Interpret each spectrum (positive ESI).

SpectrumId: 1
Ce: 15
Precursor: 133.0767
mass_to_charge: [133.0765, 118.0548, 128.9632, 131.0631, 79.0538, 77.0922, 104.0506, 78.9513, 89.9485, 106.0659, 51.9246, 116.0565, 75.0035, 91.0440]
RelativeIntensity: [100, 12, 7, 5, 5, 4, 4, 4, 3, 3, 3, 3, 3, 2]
The ion is C8H9N2+. This scan alone may not settle the call. Retention time: 2.2 min.

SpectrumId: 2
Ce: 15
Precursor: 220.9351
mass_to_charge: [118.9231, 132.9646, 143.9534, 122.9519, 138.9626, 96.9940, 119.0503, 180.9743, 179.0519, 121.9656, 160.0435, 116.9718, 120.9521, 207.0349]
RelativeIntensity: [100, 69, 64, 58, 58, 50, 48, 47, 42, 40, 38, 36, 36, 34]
Not annotated. Retention time: 1.9 min.

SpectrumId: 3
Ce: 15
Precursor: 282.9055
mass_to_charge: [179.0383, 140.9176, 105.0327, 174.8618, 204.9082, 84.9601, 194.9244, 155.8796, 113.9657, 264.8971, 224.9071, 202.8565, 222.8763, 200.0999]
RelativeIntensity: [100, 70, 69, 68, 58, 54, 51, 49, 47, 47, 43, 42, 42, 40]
Neutral losses: H2O to 264.8971. Retention time: 2.1 min.

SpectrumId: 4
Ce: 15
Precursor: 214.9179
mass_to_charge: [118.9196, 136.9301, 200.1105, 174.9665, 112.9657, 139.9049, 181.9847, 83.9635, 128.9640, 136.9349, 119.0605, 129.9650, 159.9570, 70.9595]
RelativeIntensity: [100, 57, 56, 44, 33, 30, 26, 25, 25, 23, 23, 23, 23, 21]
No annotation. Retention time: 1.1 min.

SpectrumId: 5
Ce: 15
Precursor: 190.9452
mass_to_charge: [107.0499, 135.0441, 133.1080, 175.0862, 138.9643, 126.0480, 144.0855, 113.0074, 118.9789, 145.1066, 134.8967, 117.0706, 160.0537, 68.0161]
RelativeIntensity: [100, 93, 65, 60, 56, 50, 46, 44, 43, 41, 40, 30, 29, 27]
No confident match or formula. Retention time: 1.9 min.

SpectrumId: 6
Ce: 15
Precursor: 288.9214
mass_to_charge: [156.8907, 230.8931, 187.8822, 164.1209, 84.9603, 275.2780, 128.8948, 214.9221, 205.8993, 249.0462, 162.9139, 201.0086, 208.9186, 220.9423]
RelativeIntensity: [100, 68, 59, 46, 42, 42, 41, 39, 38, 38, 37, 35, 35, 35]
Neutral losses: C2H2O3 to 214.9221. Retention time: 1.3 min.

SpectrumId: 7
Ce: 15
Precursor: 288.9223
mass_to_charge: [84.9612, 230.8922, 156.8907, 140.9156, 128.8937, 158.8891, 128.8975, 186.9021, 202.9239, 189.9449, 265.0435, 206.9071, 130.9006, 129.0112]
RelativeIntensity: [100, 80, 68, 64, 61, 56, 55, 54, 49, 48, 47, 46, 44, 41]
Neutral losses: C3H2O3 to 202.9239. Retention time: 2.3 min.

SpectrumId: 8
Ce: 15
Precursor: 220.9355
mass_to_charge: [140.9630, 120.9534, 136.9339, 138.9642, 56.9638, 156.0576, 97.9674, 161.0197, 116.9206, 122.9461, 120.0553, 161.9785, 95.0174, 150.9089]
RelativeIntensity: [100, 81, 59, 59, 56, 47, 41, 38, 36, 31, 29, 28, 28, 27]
No confident match or formula. Retention time: 1.2 min.

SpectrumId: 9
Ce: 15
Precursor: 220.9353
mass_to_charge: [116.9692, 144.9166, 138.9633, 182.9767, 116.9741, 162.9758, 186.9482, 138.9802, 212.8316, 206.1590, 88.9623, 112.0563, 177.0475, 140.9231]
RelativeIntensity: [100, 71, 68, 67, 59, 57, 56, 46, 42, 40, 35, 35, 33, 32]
Neutral losses: H2S to 186.9482. Retention time: 1.3 min.

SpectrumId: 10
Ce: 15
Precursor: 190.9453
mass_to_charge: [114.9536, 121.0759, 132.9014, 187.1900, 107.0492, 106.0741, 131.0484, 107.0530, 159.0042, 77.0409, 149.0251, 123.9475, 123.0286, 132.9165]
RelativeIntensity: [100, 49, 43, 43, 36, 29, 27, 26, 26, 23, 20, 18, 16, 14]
Not annotated. Retention time: 1.7 min.

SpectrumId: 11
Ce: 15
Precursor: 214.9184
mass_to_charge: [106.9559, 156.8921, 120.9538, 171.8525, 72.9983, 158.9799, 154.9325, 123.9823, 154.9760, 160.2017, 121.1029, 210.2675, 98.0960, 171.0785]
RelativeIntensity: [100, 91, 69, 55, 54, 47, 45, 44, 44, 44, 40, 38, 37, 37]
No annotation. Retention time: 2.2 min.

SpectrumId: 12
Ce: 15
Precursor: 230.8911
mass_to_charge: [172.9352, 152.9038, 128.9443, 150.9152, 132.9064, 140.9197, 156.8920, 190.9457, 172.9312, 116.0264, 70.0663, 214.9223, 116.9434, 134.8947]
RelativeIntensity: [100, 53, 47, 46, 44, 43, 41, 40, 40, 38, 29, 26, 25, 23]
Neutral losses: C2H2O3 to 156.8920. Retention time: 2.2 min.

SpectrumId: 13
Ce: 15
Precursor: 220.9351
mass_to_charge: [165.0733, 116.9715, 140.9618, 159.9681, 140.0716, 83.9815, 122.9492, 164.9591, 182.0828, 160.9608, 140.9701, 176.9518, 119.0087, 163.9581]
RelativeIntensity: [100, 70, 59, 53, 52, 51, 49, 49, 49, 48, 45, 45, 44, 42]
Neutral losses: HPO3 to 140.9701. Retention time: 2.1 min.

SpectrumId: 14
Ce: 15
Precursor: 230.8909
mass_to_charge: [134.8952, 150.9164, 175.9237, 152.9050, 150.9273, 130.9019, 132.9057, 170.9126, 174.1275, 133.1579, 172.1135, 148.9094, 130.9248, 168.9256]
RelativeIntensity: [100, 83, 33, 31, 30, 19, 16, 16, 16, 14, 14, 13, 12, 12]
No annotation. Retention time: 0.8 min.

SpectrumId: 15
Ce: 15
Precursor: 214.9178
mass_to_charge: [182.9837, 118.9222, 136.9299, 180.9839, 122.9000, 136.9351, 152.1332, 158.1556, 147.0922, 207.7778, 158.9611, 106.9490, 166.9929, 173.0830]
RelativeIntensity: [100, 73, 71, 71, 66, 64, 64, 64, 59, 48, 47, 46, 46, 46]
Unknown. Retention time: 2.0 min.

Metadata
Mass spectrometer: Waters SYNAPT G2-S
